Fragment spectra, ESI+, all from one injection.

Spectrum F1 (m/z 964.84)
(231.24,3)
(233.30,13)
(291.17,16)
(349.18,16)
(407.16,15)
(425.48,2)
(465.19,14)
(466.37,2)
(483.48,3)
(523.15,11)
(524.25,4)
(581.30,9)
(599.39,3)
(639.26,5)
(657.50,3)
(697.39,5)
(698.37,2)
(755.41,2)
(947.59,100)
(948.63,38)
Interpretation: Tentative composition C62H110NO6+. A better scan would help confirm this. Observed at 348 s.

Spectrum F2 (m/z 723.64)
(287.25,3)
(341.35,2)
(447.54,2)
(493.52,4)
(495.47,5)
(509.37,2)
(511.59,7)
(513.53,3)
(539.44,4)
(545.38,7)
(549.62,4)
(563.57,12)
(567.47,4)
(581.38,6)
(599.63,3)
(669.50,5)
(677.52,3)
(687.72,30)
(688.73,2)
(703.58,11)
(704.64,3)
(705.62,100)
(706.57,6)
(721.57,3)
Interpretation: Tentative composition C48H83O4+. Confidence 0.57. Observed at 474 s.

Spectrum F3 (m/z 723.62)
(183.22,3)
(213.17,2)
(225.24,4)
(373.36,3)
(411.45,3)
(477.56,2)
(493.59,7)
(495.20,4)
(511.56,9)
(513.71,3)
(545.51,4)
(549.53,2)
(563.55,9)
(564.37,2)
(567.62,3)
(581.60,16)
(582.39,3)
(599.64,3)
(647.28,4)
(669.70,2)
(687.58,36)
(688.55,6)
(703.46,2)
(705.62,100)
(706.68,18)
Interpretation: Tentative composition C48H83O4+. Confidence 0.48. Observed at 492 s.

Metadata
Source: Natrarchaeobius chitinivorans
MS platform: LTQ XL
Preparation in this study: Freeze-dried biomass extracted by modified Bligh-Dyer, redissolved in hexane:isopropanol:water, analysed by normal-phase HPLC-ion trap MS (LTQ XL).
Setting: hypersaline lake isolate
Material: archaeal biomass lipid extract
Project: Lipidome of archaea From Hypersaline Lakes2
